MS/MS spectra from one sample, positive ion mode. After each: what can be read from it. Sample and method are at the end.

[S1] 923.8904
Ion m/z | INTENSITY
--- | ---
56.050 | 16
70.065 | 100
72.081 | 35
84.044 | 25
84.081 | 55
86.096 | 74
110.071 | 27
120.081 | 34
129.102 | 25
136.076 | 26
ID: Small ions: 136.076 C8H10NO+, 110.071 C5H8N3+, 86.096 C5H12N+, 84.081 C5H10N+, 84.044 C4H6NO+, 72.081 C4H10N+, 70.065 C4H8N+, 56.050 C3H6N+. Possible markers: 136.076 (tyrosine immonium), 110.071 (histidine immonium), 86.096 (leucine or isoleucine immonium). It comes off at 5.1 min.

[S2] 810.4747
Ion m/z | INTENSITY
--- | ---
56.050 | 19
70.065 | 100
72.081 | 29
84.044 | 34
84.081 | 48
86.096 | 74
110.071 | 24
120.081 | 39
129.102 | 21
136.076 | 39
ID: Small ions: 136.076 C8H10NO+, 110.071 C5H8N3+, 86.096 C5H12N+, 84.081 C5H10N+, 84.044 C4H6NO+, 72.081 C4H10N+, 70.065 C4H8N+, 56.050 C3H6N+. Possible markers: 136.076 (tyrosine immonium), 110.071 (histidine immonium), 86.096 (leucine or isoleucine immonium). It comes off at 5.3 min.

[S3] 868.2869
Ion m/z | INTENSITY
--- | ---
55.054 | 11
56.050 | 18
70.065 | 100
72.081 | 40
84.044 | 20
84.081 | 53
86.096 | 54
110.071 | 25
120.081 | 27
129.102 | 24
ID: Small ions: 110.071 C5H8N3+, 86.096 C5H12N+, 84.081 C5H10N+, 84.044 C4H6NO+, 72.081 C4H10N+, 70.065 C4H8N+, 56.050 C3H6N+, 55.054 C4H7+. Possible markers: 110.071 (histidine immonium), 86.096 (leucine or isoleucine immonium), 84.081 (lysine or pipecolate immonium). It comes off at 5.3 min.

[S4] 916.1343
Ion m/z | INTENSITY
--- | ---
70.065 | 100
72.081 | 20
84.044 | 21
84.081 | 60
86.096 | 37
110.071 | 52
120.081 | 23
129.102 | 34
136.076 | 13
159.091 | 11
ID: Small ions: 159.091 C10H11N2+, 136.076 C8H10NO+, 110.071 C5H8N3+, 86.096 C5H12N+, 84.081 C5H10N+, 84.044 C4H6NO+, 72.081 C4H10N+, 70.065 C4H8N+. Possible markers: 110.071 (histidine immonium), 86.096 (leucine or isoleucine immonium), 84.081 (lysine or pipecolate immonium). It comes off at 4.9 min.

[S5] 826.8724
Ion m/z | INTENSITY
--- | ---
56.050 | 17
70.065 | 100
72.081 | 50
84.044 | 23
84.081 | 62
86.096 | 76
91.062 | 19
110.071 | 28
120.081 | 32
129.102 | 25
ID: Small ions: 110.071 C5H8N3+, 86.096 C5H12N+, 84.081 C5H10N+, 84.044 C4H6NO+, 72.081 C4H10N+, 70.065 C4H8N+, 56.050 C3H6N+. Possible markers: 110.071 (histidine immonium), 86.096 (leucine or isoleucine immonium), 84.081 (lysine or pipecolate immonium). It comes off at 5.2 min.

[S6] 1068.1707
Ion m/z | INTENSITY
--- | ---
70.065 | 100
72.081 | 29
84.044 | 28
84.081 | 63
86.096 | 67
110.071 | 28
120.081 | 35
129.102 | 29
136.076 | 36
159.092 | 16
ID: Small ions: 159.092 C10H11N2+, 136.076 C8H10NO+, 110.071 C5H8N3+, 86.096 C5H12N+, 84.081 C5H10N+, 84.044 C4H6NO+, 72.081 C4H10N+, 70.065 C4H8N+. Possible markers: 159.092 (tryptophan immonium), 136.076 (tyrosine immonium), 110.071 (histidine immonium). It comes off at 5.3 min.

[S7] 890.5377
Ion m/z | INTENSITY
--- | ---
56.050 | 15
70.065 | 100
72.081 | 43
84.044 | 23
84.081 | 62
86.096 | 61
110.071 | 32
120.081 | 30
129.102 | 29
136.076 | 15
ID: Small ions: 136.076 C8H10NO+, 110.071 C5H8N3+, 86.096 C5H12N+, 84.081 C5H10N+, 84.044 C4H6NO+, 72.081 C4H10N+, 70.065 C4H8N+, 56.050 C3H6N+. Possible markers: 136.076 (tyrosine immonium), 110.071 (histidine immonium), 86.096 (leucine or isoleucine immonium). It comes off at 4.9 min.

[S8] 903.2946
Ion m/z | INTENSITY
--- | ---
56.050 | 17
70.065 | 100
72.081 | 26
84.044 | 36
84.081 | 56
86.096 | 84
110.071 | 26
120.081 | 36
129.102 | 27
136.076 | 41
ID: Small ions: 136.076 C8H10NO+, 110.071 C5H8N3+, 86.096 C5H12N+, 84.081 C5H10N+, 84.044 C4H6NO+, 72.081 C4H10N+, 70.065 C4H8N+, 56.050 C3H6N+. Possible markers: 136.076 (tyrosine immonium), 110.071 (histidine immonium), 86.096 (leucine or isoleucine immonium). It comes off at 5.0 min.

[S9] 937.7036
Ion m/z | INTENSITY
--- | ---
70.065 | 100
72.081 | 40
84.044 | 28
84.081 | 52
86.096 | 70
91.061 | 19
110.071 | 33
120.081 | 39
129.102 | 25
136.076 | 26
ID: Small ions: 136.076 C8H10NO+, 110.071 C5H8N3+, 86.096 C5H12N+, 84.081 C5H10N+, 84.044 C4H6NO+, 72.081 C4H10N+, 70.065 C4H8N+. Possible markers: 136.076 (tyrosine immonium), 110.071 (histidine immonium), 86.096 (leucine or isoleucine immonium). It comes off at 5.3 min.

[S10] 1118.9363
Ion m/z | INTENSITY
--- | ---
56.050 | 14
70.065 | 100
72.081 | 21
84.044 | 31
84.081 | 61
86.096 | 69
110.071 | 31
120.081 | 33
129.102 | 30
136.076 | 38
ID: Small ions: 136.076 C8H10NO+, 110.071 C5H8N3+, 86.096 C5H12N+, 84.081 C5H10N+, 84.044 C4H6NO+, 72.081 C4H10N+, 70.065 C4H8N+, 56.050 C3H6N+. Possible markers: 136.076 (tyrosine immonium), 110.071 (histidine immonium), 86.096 (leucine or isoleucine immonium). It comes off at 5.0 min.

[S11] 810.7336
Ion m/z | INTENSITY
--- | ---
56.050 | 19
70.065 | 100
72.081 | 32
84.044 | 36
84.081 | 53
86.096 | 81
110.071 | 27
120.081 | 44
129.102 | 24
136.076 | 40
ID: Small ions: 136.076 C8H10NO+, 110.071 C5H8N3+, 86.096 C5H12N+, 84.081 C5H10N+, 84.044 C4H6NO+, 72.081 C4H10N+, 70.065 C4H8N+, 56.050 C3H6N+. Possible markers: 136.076 (tyrosine immonium), 110.071 (histidine immonium), 86.096 (leucine or isoleucine immonium). It comes off at 5.3 min.

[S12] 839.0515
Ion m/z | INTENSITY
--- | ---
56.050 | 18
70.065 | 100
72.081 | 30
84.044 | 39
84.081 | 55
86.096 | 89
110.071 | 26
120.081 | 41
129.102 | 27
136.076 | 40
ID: Small ions: 136.076 C8H10NO+, 110.071 C5H8N3+, 86.096 C5H12N+, 84.081 C5H10N+, 84.044 C4H6NO+, 72.081 C4H10N+, 70.065 C4H8N+, 56.050 C3H6N+. Possible markers: 136.076 (tyrosine immonium), 110.071 (histidine immonium), 86.096 (leucine or isoleucine immonium). It comes off at 5.0 min.

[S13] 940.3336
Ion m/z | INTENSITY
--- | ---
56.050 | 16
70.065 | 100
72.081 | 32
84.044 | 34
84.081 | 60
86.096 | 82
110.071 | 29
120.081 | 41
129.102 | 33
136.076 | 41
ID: Small ions: 136.076 C8H10NO+, 110.071 C5H8N3+, 86.096 C5H12N+, 84.081 C5H10N+, 84.044 C4H6NO+, 72.081 C4H10N+, 70.065 C4H8N+, 56.050 C3H6N+. Possible markers: 136.076 (tyrosine immonium), 110.071 (histidine immonium), 86.096 (leucine or isoleucine immonium). It comes off at 5.2 min.

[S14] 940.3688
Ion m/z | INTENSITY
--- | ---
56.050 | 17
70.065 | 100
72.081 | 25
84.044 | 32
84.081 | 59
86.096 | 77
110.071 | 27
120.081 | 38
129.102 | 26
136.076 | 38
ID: Small ions: 136.076 C8H10NO+, 110.071 C5H8N3+, 86.096 C5H12N+, 84.081 C5H10N+, 84.044 C4H6NO+, 72.081 C4H10N+, 70.065 C4H8N+, 56.050 C3H6N+. Possible markers: 136.076 (tyrosine immonium), 110.071 (histidine immonium), 86.096 (leucine or isoleucine immonium). It comes off at 5.1 min.

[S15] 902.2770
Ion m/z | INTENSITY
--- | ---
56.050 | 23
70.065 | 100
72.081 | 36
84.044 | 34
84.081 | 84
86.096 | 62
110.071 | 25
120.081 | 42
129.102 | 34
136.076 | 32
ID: Small ions: 136.076 C8H10NO+, 110.071 C5H8N3+, 86.096 C5H12N+, 84.081 C5H10N+, 84.044 C4H6NO+, 72.081 C4H10N+, 70.065 C4H8N+, 56.050 C3H6N+. Possible markers: 136.076 (tyrosine immonium), 110.071 (histidine immonium), 86.096 (leucine or isoleucine immonium). It comes off at 5.0 min.

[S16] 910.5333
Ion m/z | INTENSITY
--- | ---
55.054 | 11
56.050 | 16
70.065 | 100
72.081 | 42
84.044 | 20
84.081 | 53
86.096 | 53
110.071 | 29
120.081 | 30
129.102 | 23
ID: Small ions: 110.071 C5H8N3+, 86.096 C5H12N+, 84.081 C5H10N+, 84.044 C4H6NO+, 72.081 C4H10N+, 70.065 C4H8N+, 56.050 C3H6N+, 55.054 C4H7+. Possible markers: 110.071 (histidine immonium), 86.096 (leucine or isoleucine immonium), 84.081 (lysine or pipecolate immonium). It comes off at 5.2 min.

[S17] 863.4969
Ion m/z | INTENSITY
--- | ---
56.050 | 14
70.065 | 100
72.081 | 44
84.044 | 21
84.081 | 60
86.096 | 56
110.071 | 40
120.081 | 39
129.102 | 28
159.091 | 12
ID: Small ions: 159.091 C10H11N2+, 110.071 C5H8N3+, 86.096 C5H12N+, 84.081 C5H10N+, 84.044 C4H6NO+, 72.081 C4H10N+, 70.065 C4H8N+, 56.050 C3H6N+. Possible markers: 110.071 (histidine immonium), 86.096 (leucine or isoleucine immonium), 84.081 (lysine or pipecolate immonium). It comes off at 4.9 min.

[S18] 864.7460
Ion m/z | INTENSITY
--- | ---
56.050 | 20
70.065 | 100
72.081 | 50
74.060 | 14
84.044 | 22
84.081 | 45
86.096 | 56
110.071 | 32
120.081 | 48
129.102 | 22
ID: Small ions: 110.071 C5H8N3+, 86.096 C5H12N+, 84.081 C5H10N+, 84.044 C4H6NO+, 74.060 C3H8NO+, 72.081 C4H10N+, 70.065 C4H8N+, 56.050 C3H6N+. Possible markers: 110.071 (histidine immonium), 86.096 (leucine or isoleucine immonium), 84.081 (lysine or pipecolate immonium). It comes off at 5.2 min.

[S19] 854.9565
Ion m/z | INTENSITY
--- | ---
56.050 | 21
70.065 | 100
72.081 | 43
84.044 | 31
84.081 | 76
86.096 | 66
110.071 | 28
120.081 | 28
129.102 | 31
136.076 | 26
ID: Small ions: 136.076 C8H10NO+, 110.071 C5H8N3+, 86.096 C5H12N+, 84.081 C5H10N+, 84.044 C4H6NO+, 72.081 C4H10N+, 70.065 C4H8N+, 56.050 C3H6N+. Possible markers: 136.076 (tyrosine immonium), 110.071 (histidine immonium), 86.096 (leucine or isoleucine immonium). It comes off at 4.9 min.

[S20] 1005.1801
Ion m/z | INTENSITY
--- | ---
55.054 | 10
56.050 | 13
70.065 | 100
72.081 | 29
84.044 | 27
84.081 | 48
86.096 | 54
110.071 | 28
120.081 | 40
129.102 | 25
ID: Small ions: 110.071 C5H8N3+, 86.096 C5H12N+, 84.081 C5H10N+, 84.044 C4H6NO+, 72.081 C4H10N+, 70.065 C4H8N+, 56.050 C3H6N+, 55.054 C4H7+. Possible markers: 110.071 (histidine immonium), 86.096 (leucine or isoleucine immonium), 84.081 (lysine or pipecolate immonium). It comes off at 5.3 min.

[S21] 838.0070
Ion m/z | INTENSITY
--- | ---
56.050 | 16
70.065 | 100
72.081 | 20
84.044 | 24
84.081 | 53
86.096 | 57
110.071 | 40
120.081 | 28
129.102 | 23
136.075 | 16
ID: Small ions: 136.075 C8H10NO+, 110.071 C5H8N3+, 86.096 C5H12N+, 84.081 C5H10N+, 84.044 C4H6NO+, 72.081 C4H10N+, 70.065 C4H8N+, 56.050 C3H6N+. Possible markers: 136.075 (tyrosine immonium), 110.071 (histidine immonium), 86.096 (leucine or isoleucine immonium). It comes off at 5.1 min.

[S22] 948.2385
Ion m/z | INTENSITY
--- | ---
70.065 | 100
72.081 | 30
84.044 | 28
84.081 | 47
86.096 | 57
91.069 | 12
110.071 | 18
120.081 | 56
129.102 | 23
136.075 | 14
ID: Small ions: 136.075 C8H10NO+, 110.071 C5H8N3+, 86.096 C5H12N+, 84.081 C5H10N+, 84.044 C4H6NO+, 72.081 C4H10N+, 70.065 C4H8N+. Possible markers: 110.071 (histidine immonium), 86.096 (leucine or isoleucine immonium), 84.081 (lysine or pipecolate immonium). It comes off at 5.3 min.

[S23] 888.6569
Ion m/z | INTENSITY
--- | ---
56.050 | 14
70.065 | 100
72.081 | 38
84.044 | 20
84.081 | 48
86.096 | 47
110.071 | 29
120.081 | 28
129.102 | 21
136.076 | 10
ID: Small ions: 136.076 C8H10NO+, 110.071 C5H8N3+, 86.096 C5H12N+, 84.081 C5H10N+, 84.044 C4H6NO+, 72.081 C4H10N+, 70.065 C4H8N+, 56.050 C3H6N+. Possible markers: 110.071 (histidine immonium), 86.096 (leucine or isoleucine immonium), 84.081 (lysine or pipecolate immonium). It comes off at 5.3 min.

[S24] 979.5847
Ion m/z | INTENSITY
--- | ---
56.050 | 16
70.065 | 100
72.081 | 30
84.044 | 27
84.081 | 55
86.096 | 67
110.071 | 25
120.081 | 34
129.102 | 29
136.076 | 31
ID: Small ions: 136.076 C8H10NO+, 110.071 C5H8N3+, 86.096 C5H12N+, 84.081 C5H10N+, 84.044 C4H6NO+, 72.081 C4H10N+, 70.065 C4H8N+, 56.050 C3H6N+. Possible markers: 136.076 (tyrosine immonium), 110.071 (histidine immonium), 86.096 (leucine or isoleucine immonium). It comes off at 5.3 min.

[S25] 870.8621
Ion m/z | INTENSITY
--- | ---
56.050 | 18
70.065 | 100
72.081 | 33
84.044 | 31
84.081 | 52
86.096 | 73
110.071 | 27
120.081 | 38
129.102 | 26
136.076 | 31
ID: Small ions: 136.076 C8H10NO+, 110.071 C5H8N3+, 86.096 C5H12N+, 84.081 C5H10N+, 84.044 C4H6NO+, 72.081 C4H10N+, 70.065 C4H8N+, 56.050 C3H6N+. Possible markers: 136.076 (tyrosine immonium), 110.071 (histidine immonium), 86.096 (leucine or isoleucine immonium). It comes off at 5.2 min.

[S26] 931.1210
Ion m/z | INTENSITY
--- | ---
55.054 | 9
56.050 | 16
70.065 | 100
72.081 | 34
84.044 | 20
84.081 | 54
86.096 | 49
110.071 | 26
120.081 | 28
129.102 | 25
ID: Small ions: 110.071 C5H8N3+, 86.096 C5H12N+, 84.081 C5H10N+, 84.044 C4H6NO+, 72.081 C4H10N+, 70.065 C4H8N+, 56.050 C3H6N+, 55.054 C4H7+. Possible markers: 110.071 (histidine immonium), 86.096 (leucine or isoleucine immonium), 84.081 (lysine or pipecolate immonium). It comes off at 5.2 min.

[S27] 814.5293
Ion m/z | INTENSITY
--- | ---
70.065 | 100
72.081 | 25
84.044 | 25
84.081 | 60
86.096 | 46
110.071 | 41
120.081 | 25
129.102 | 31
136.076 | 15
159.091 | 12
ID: Small ions: 159.091 C10H11N2+, 136.076 C8H10NO+, 110.071 C5H8N3+, 86.096 C5H12N+, 84.081 C5H10N+, 84.044 C4H6NO+, 72.081 C4H10N+, 70.065 C4H8N+. Possible markers: 136.076 (tyrosine immonium), 110.071 (histidine immonium), 86.096 (leucine or isoleucine immonium). It comes off at 4.9 min.

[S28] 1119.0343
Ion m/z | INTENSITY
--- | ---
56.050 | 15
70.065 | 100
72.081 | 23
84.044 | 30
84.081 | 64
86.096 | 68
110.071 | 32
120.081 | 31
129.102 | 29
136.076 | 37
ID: Small ions: 136.076 C8H10NO+, 110.071 C5H8N3+, 86.096 C5H12N+, 84.081 C5H10N+, 84.044 C4H6NO+, 72.081 C4H10N+, 70.065 C4H8N+, 56.050 C3H6N+. Possible markers: 136.076 (tyrosine immonium), 110.071 (histidine immonium), 86.096 (leucine or isoleucine immonium). It comes off at 5.1 min.

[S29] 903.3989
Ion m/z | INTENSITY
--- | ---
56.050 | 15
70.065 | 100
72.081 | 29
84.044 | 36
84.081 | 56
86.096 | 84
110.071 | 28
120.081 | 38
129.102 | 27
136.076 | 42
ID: Small ions: 136.076 C8H10NO+, 110.071 C5H8N3+, 86.096 C5H12N+, 84.081 C5H10N+, 84.044 C4H6NO+, 72.081 C4H10N+, 70.065 C4H8N+, 56.050 C3H6N+. Possible markers: 136.076 (tyrosine immonium), 110.071 (histidine immonium), 86.096 (leucine or isoleucine immonium). It comes off at 5.0 min.

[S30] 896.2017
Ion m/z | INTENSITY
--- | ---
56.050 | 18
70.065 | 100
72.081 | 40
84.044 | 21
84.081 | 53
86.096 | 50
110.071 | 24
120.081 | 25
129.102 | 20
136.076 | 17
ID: Small ions: 136.076 C8H10NO+, 110.071 C5H8N3+, 86.096 C5H12N+, 84.081 C5H10N+, 84.044 C4H6NO+, 72.081 C4H10N+, 70.065 C4H8N+, 56.050 C3H6N+. Possible markers: 136.076 (tyrosine immonium), 110.071 (histidine immonium), 86.096 (leucine or isoleucine immonium). It comes off at 5.2 min.

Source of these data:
Organism or sample type: Mus musculus
Mass spectrometer: Q Exactive
Genotype: wild type
Material: liver
Extract: 70% methanol
Project: BAAT knockout mouse metabolome
Keywords: Mouse, bile acid, BAAT
Repository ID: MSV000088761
